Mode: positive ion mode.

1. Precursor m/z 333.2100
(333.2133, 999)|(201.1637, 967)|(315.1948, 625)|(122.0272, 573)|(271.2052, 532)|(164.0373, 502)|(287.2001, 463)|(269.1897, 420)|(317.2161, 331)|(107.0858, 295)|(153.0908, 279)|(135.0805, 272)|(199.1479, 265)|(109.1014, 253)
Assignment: Fragments with one fitting formula: 109.1014 C8H13+, 107.0858 C8H11+. Formula: undetermined. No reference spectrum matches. RT 194 s.

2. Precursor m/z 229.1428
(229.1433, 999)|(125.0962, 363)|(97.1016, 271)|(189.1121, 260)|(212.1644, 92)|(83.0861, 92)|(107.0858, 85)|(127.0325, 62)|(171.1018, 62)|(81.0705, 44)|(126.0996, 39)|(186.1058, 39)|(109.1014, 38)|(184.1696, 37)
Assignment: Likely formula C12H20O4 ([M+H]+, ion C12H21O4+). Confidence 0.74. RT 186 s.
Annotated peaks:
- 81.0705 = C6H9+ (loss of C6H12O4)
- 83.0861 = C6H11+ (loss of C6H10O4)
- 97.1016 = C7H13+ (loss of C5H8O4)
- 107.0858 = C8H11+ (loss of C4H10O4)
- 109.1014 = C8H13+ (loss of C4H8O4)
- 125.0962 = C8H13O+ (loss of C4H8O3)
- 171.1018 = C9H15O3+ (loss of C3H6O)
- 189.1121 = C9H17O4+ (loss of C3H4)
- 229.1433 = C12H21O4+ (precursor)
Ranked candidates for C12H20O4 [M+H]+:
- 1,5-dioxacyclotetradecane-6,14-dione, O=C1CCCCCCCC(=O)OCCCO1 (29%)
- 2-methyl-1,4-dioxacyclotridecane-5,13-dione, CC1COC(=O)CCCCCCCC(=O)O1 (13%)
- not listed (58%)

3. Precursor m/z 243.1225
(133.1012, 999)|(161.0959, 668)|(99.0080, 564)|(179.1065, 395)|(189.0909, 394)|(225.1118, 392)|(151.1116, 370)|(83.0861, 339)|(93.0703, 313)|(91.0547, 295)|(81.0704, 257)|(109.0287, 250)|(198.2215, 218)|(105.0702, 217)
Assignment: A weak lead: FA 12:3;O3, C12H18O5, [M+H]+. Confidence 0.55. RT 190 s.
Annotated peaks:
- 81.0704 = C6H9+ (loss of C6H10O5)
- 83.0861 = C6H11+ (loss of C6H8O5)
- 91.0547 = C7H7+ (loss of C5H12O5)
- 93.0703 = C7H9+ (loss of C5H10O5)
- 99.0080 = C4H3O3+ (loss of C8H16O2)
- 105.0702 = C8H9+ (loss of C4H10O5)
- 109.0287 = C6H5O2+ (loss of C6H14O3)
- 151.1116 = C10H15O+ (loss of C2H4O4)
- 161.0959 = C11H13O+ (loss of CH6O4)
- 179.1065 = C11H15O2+ (loss of CH2O2 + H2O)
- 189.0909 = C12H13O2+ (loss of 3 H2O)
- 225.1118 = C12H17O4+ (loss of H2O)

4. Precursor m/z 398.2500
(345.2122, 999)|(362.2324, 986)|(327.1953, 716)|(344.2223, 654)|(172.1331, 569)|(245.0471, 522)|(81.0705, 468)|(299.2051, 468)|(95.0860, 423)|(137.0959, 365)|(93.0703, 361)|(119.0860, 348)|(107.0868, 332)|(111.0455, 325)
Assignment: Fragments with one fitting formula: 172.1331 C9H18NO2+, 137.0959 C9H13O+, 119.0860 C9H11+, 95.0860 C7H11+, 93.0703 C7H9+, 81.0705 C6H9+. Formula: undetermined. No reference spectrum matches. RT 189 s.

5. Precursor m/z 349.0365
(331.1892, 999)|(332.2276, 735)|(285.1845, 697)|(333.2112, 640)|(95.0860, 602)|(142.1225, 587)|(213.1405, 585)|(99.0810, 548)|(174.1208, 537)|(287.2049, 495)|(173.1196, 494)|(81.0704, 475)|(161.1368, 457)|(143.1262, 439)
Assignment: Ion formula C12H14KN4O4S+; adduct and structure open. Another ion of the same compound would help confirm this. RT 188 s.

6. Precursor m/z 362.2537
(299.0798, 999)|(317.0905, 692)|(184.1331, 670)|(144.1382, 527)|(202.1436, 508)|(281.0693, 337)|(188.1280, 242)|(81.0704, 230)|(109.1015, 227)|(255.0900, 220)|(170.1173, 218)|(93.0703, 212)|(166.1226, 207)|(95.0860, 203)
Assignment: Ion formula probably C18H36NO6+. Another ion of the same compound would help confirm this. Confidence 0.61. RT 191 s.
Annotated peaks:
- 81.0704 = C6H9+
- 93.0703 = C7H9+
- 95.0860 = C7H11+
- 109.1015 = C8H13+
- 144.1382 = C8H18NO+
- 166.1226 = C10H16NO+ (loss of C8H20O5)
- 170.1173 = C9H16NO2+ (loss of C9H20O4)
- 184.1331 = C10H18NO2+ (loss of C8H18O4)
- 188.1280 = C9H18NO3+ (loss of C9H18O3)
- 202.1436 = C10H20NO3+ (loss of C8H16O3)

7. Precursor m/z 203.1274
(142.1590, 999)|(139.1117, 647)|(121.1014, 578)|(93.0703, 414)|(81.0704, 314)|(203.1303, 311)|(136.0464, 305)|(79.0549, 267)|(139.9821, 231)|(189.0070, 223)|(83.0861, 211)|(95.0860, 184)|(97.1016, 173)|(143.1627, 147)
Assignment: Ion formula C10H19O4+; adduct and structure open. Confidence 1.00. RT 192 s.
Annotated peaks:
- 79.0549 = C6H7+ (loss of C4H12O4)
- 81.0704 = C6H9+ (loss of C4H10O4)
- 83.0861 = C6H11+ (loss of C4H8O4)
- 93.0703 = C7H9+ (loss of C3H10O4)
- 95.0860 = C7H11+ (loss of C3H8O4)
- 97.1016 = C7H13+ (loss of C3H6O4)
- 139.1117 = C9H15O+ (loss of CH2O2 + H2O)
- 203.1303 = C10H19O4+ (precursor)

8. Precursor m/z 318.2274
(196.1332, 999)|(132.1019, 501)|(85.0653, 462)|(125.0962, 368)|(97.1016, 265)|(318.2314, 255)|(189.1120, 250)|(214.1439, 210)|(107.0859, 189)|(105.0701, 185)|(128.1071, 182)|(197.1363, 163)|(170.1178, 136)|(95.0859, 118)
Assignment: Ranked ion formulas (unconfirmed): C16H32NO5+ 0.54. If C16H32NO5+: fragment formulas: 214.1439 C11H20NO3+, 189.1120 C9H17O4+, 170.1178 C9H16NO2+, 132.1019 C6H14NO2+, 128.1071 C7H14NO+, 125.0962 C8H13O+, 107.0859 C8H11+, 105.0701 C8H9+, 97.1016 C7H13+, 95.0859 C7H11+, 85.0653 C5H9O+. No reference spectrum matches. RT 188 s.

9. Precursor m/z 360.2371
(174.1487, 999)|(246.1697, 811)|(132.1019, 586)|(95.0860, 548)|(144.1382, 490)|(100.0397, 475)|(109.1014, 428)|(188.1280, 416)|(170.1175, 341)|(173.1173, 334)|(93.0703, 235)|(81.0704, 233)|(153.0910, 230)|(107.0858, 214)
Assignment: Ion formula probably C18H34NO6+. Another ion of the same compound would help confirm this. Confidence 0.78. RT 195 s.
Annotated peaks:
- 81.0704 = C6H9+
- 93.0703 = C7H9+
- 95.0860 = C7H11+
- 100.0397 = C4H6NO2+
- 107.0858 = C8H11+
- 109.1014 = C8H13+
- 132.1019 = C6H14NO2+
- 144.1382 = C8H18NO+
- 153.0910 = C9H13O2+
- 170.1175 = C9H16NO2+ (loss of C9H18O4)
- 173.1173 = C9H17O3+ (loss of C9H17NO3)
- 174.1487 = C9H20NO2+ (loss of C9H14O4)
- 188.1280 = C9H18NO3+ (loss of C9H16O3)
- 246.1697 = C12H24NO4+ (loss of C6H10O2)

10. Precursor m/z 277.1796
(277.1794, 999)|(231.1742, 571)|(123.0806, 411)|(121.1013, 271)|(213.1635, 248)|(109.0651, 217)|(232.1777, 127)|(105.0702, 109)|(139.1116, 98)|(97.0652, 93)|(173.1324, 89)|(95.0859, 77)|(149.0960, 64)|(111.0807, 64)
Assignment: [M+H]+ of C17H24O3; best candidate, uncertain: 13-Keto-8(14)-Podocarpen-18-oic acid, CC1(C(=O)O)CCCC2(C)C3CCC(=O)C=C3CCC12. Confidence 0.61. RT 192 s.
Annotated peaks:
- 95.0859 = C7H11+ (loss of C10H14O3)
- 97.0652 = C6H9O+ (loss of C11H16O2)
- 105.0702 = C8H9+ (loss of C9H16O3)
- 109.0651 = C7H9O+ (loss of C10H16O2)
- 111.0807 = C7H11O+ (loss of C10H14O2)
- 123.0806 = C8H11O+ (loss of C9H14O2)
- 139.1116 = C9H15O+ (loss of C8H10O2)
- 149.0960 = C10H13O+ (loss of C7H12O2)
- 173.1324 = C13H17+ (loss of C4H8O3)
- 213.1635 = C16H21+ (loss of CH2O2 + H2O)
- 231.1742 = C16H23O+ (loss of CH2O2)
- 277.1794 = C17H25O3+ (precursor)
Ranked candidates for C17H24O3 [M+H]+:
- 13-Keto-8(14)-Podocarpen-18-oic acid, CC1(C(=O)O)CCCC2(C)C3CCC(=O)C=C3CCC12 (61%)
- CC1(C(=O)O)CCC2C(CCC3=CC(=O)CCC32C)C1 (4%)
- CC(C)=C1CC(C)(C(=O)O)C23CCCC12CC(=O)CC3 (3%)
- not listed (32%)

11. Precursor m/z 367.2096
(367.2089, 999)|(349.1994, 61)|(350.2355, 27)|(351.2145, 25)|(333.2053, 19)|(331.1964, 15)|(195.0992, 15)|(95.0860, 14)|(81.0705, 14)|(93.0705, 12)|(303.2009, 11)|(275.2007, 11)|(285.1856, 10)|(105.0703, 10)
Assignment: Losses from the precursor: H2O to 349.1994. Fragments with one fitting formula: 105.0703 C8H9+, 95.0860 C7H11+, 93.0705 C7H9+, 81.0705 C6H9+. Formula: undetermined. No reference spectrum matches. RT 186 s.

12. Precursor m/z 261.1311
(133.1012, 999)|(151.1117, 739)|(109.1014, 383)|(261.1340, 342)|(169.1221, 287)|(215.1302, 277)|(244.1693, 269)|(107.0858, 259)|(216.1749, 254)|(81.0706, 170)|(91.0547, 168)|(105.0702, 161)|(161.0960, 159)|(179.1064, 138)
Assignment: Fragments with one fitting formula: 151.1117 C10H15O+, 109.1014 C8H13+, 107.0858 C8H11+, 105.0702 C8H9+, 91.0547 C7H7+, 81.0706 C6H9+. Often a marker: 91.0547 (benzyl or tropylium); isomers are possible. Ranked ion formulas (unconfirmed): C16H21OS+ 0.13. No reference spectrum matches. RT 196 s.

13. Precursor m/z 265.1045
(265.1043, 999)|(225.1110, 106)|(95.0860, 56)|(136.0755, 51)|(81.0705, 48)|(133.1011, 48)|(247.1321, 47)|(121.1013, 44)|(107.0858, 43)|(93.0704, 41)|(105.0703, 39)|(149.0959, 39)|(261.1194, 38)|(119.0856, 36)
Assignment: Fragments with one fitting formula: 149.0959 C10H13O+, 136.0755 C8H10NO+, 119.0856 C9H11+, 107.0858 C8H11+, 105.0703 C8H9+, 95.0860 C7H11+, 93.0704 C7H9+, 81.0705 C6H9+. Often a marker: 136.0755 (tyrosine immonium); isomers are possible. Formula: undetermined. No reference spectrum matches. RT 190 s.

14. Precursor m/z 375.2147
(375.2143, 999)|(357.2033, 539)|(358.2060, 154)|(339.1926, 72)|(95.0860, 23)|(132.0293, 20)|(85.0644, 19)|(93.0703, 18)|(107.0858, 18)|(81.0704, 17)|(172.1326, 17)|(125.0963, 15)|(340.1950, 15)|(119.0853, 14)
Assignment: Ion formula probably C20H32NaO5+. Confidence 0.67. RT 192 s.
Annotated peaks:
- 95.0860 = C7H11+
- 357.2033 = C20H30NaO4+ (loss of H2O)
- 375.2143 = C20H32NaO5+ (precursor)

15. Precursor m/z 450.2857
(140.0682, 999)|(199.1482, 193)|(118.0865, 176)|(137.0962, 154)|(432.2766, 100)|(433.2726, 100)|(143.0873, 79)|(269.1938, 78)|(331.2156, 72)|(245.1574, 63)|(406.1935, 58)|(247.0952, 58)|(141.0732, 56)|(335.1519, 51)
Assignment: Losses from the precursor: H2O to 432.2766. Fragments with one fitting formula: 137.0962 C9H13O+, 118.0865 C5H12NO2+. Formula: undetermined. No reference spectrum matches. RT 189 s.

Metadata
Species named by the depositors: Homo sapiens
Mass spectrometer: Q Exactive
Preparation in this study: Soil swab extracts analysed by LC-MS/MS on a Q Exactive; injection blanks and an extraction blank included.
Material: soil beneath corpse left hip
Time: 16 days since placement
Treatment: corpse decomposition
Setting: pine forest
Health: post rupture
Data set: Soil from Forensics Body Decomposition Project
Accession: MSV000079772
